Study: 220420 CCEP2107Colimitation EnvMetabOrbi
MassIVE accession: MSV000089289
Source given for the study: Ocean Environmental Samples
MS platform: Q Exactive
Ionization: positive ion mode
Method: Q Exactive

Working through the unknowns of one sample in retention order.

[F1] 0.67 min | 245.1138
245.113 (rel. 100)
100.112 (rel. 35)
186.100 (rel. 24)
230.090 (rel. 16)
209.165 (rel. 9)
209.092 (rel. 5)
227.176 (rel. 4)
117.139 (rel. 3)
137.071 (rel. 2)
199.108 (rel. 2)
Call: [M+H]+ of C10H16N2O5; best candidate, uncertain: palythine, COC1C(=N)CC(O)(CO)CC1=NCC(=O)O. Likely class: Carboxylic acids and derivatives. Estimated probability 0.68.
Peak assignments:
  245.113 = C10H17N2O5+ precursor
  230.090 = C9H14N2O5+•
  209.092 = C10H13N2O3+ loss of 2 H2O
  199.108 = C9H15N2O3+ loss of CH2O2
  137.071 = C7H9N2O+
  100.112 = C6H14N+
Possible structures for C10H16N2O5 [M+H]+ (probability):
  68% palythine, COC1C(=N)CC(O)(CO)CC1=NCC(=O)O
  32% other

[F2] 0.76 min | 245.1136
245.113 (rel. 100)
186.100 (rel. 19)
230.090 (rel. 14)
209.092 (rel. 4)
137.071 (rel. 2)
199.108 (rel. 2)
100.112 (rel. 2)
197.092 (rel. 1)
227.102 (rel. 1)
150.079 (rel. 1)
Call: [M+H]+ of C10H16N2O5, probably Palythine, COC1=C(NCC(=O)O)CC(O)(CO)CC1=N. Likely class: Carboxylic acids and derivatives. Estimated probability 0.79.
Peak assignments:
  245.113 = C10H17N2O5+ precursor
  230.090 = C9H14N2O5+•
  227.102 = C10H15N2O4+ loss of H2O
  209.092 = C10H13N2O3+ loss of 2 H2O
  199.108 = C9H15N2O3+ loss of CH2O2
  197.092 = C9H13N2O3+ loss of CH4O2
  137.071 = C7H9N2O+
  100.112 = C6H14N+
Possible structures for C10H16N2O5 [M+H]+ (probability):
  79% Palythine, COC1=C(NCC(=O)O)CC(O)(CO)CC1=N
  21% other

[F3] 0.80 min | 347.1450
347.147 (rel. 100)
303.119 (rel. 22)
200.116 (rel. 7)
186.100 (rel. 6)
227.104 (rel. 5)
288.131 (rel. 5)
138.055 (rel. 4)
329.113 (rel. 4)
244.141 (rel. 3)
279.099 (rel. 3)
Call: [M+H]+ of C14H22N2O8, probably Porphyra-334, COC1=C(NC(C(=O)O)C(C)O)CC(O)(CO)CC1=NCC(=O)O. Likely class: Carboxylic acids and derivatives. Estimated probability 0.73.
Peak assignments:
  347.147 = C14H23N2O8+ precursor
  303.119 = C12H19N2O7+ loss of C2H4O
  288.131 = C12H20N2O6+•
  227.104 = C10H15N2O4+
  138.055 = C7H8NO2+
Possible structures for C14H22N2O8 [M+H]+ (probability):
  73% Porphyra-334, COC1=C(NC(C(=O)O)C(C)O)CC(O)(CO)CC1=NCC(=O)O
  27% other

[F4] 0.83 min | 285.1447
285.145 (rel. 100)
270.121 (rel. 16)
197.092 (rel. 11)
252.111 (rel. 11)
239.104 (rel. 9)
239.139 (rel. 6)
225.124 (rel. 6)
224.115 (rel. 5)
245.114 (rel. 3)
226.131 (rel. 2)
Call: [M+H]+ of C13H20N2O5, probably Palythene, CC=CNC1=C(OC)C(=NCC(=O)O)CC(O)(CO)C1. Likely class: Carboxylic acids and derivatives. Estimated probability 0.74.
Peak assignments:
  285.145 = C13H21N2O5+ precursor
  270.121 = C12H18N2O5+•
  252.111 = C12H16N2O4+•
  245.114 = C10H17N2O5+ loss of C3H4
  239.139 = C12H19N2O3+ loss of CH2O2
  239.104 = C11H15N2O4+ loss of C2H6O
  226.131 = C11H18N2O3+•
  225.124 = C11H17N2O3+ (piece *N=C1CC(O)(CO)CC(NC=CC)=C1OC)
  197.092 = C9H13N2O3+ loss of C4H8O2
Possible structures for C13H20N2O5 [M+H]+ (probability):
  74% Palythene, CC=CNC1=C(OC)C(=NCC(=O)O)CC(O)(CO)C1
  26% other

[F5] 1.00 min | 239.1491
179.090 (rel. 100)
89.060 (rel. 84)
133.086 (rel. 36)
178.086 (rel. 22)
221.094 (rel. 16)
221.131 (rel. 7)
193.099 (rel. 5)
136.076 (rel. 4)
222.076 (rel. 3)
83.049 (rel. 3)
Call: By mass alone: 89.060 C4H9O2+. Commonly read as 89.060 (polyethylene glycol unit), though other structures fit.

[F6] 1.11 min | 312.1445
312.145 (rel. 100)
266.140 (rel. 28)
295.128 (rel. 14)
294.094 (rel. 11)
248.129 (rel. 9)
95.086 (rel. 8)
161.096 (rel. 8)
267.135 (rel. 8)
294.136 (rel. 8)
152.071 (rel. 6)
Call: Ion formula C15H22NO6+; adduct and structure open. Estimated probability 1.00.
Peak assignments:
  312.145 = C15H22NO6+ precursor
  248.129 = C14H18NO3+ loss of CH2O2 + H2O
  161.096 = C11H13O+
  152.071 = C8H10NO2+
  95.086 = C7H11+

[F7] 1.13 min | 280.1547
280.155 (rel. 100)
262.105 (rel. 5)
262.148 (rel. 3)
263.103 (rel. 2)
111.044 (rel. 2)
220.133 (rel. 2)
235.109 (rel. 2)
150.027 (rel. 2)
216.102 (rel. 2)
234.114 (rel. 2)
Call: Ion formula probably C15H22NO4+. Estimated probability 0.82.
Peak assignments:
  280.155 = C15H22NO4+ precursor
  234.114 = C13H16NO3+ loss of C2H6O
  220.133 = C13H18NO2+ loss of C2H4O2
  216.102 = C13H14NO2+ loss of C2H8O2
  111.044 = C6H7O2+

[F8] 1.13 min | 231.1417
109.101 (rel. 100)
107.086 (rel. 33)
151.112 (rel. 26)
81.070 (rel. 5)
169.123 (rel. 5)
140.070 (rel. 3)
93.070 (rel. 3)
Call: Ion formula probably C12H23O2S+. The call may need more than this one scan. Estimated probability 0.83.
Peak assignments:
  169.123 = C10H17O2+ loss of C2H6S
  151.112 = C10H15O+ loss of C2H8OS
  109.101 = C8H13+
  107.086 = C8H11+
  81.070 = C6H9+

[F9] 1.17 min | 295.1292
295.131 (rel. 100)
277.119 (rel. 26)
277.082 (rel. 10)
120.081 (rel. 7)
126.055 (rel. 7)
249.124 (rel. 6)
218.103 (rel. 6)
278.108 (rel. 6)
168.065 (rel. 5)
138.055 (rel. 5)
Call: Likely formula C14H18N2O5 ([M+H]+, ion C14H19N2O5+). Estimated probability 0.85.
Peak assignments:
  295.131 = C14H19N2O5+ precursor
  277.119 = C14H17N2O4+ loss of H2O
  249.124 = C13H17N2O3+ loss of CH2O2
  218.103 = C9H16NO5+ loss of C5H3N
  168.065 = C8H10NO3+
  138.055 = C7H8NO2+
  126.055 = C6H8NO2+
  120.081 = C8H10N+
Possible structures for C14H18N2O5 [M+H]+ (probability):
  16% Glutamylphenylalanine, NC(CCC(=O)NC(Cc1ccccc1)C(=O)O)C(=O)O
  5% NC(CCC(=O)O)C(=O)OC(=O)C(N)Cc1ccccc1
  3% NC(CCC(=O)OC(=O)C(N)Cc1ccccc1)C(=O)O
  76% other

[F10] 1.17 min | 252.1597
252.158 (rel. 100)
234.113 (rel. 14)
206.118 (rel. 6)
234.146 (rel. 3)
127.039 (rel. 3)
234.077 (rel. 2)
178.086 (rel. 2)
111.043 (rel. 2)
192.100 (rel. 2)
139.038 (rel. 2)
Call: Precursor loses C2H6O to 206.118. By mass alone: 127.039 C6H7O3+.

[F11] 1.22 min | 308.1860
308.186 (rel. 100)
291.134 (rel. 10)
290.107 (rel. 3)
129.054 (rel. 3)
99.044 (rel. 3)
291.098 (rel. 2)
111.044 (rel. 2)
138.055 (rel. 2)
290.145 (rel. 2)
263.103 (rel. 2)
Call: Ion formula probably C17H26NO4+. Estimated probability 0.58.
Peak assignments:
  308.186 = C17H26NO4+ precursor
  138.055 = C7H8NO2+
  129.054 = C6H9O3+
  111.044 = C6H7O2+
  99.044 = C5H7O2+

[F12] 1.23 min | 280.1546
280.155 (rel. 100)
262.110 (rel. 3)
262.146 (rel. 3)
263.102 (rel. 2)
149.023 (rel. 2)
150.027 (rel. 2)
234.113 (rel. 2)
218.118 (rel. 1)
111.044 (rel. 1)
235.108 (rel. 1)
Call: Ion formula probably C15H22NO4+. Estimated probability 0.84.
Peak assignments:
  280.155 = C15H22NO4+ precursor
  234.113 = C13H16NO3+ loss of C2H6O
  218.118 = C13H16NO2+ loss of C2H6O2
  149.023 = C8H5O3+
  111.044 = C6H7O2+

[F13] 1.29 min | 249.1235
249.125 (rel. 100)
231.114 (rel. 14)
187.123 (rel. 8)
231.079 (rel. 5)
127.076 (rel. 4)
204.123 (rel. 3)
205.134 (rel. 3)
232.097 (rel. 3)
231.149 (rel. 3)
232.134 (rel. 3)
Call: Likely formula C13H16N2O3 ([M+H]+, ion C13H17N2O3+). Estimated probability 0.77.
Peak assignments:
  249.125 = C13H17N2O3+ precursor
  232.097 = C13H14NO3+ loss of NH3
  231.114 = C13H15N2O2+ loss of H2O
  205.134 = C12H17N2O+ loss of CO2
  187.123 = C12H15N2+ loss of CH2O3
  127.076 = C7H11O2+

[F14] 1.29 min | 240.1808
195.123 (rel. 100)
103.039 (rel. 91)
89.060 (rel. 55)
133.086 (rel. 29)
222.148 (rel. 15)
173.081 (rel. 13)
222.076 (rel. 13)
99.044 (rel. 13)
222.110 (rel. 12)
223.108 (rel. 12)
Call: Likely formula C10H22O5 ([M+NH4]+, ion C10H26NO5+). Estimated probability 0.79.
Peak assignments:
  195.123 = C8H19O5+ loss of C2H7N
  103.039 = C4H7O3+
  99.044 = C5H7O2+
  89.060 = C4H9O2+

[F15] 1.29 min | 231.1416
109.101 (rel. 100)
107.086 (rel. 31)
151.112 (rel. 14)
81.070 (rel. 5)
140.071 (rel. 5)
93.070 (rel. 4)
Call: Formula candidates: C12H23O2S+, score 0.85. Assuming C12H23O2S+: main product ions: 151.112 C10H15O+, 109.101 C8H13+, 107.086 C8H11+, 81.070 C6H9+.
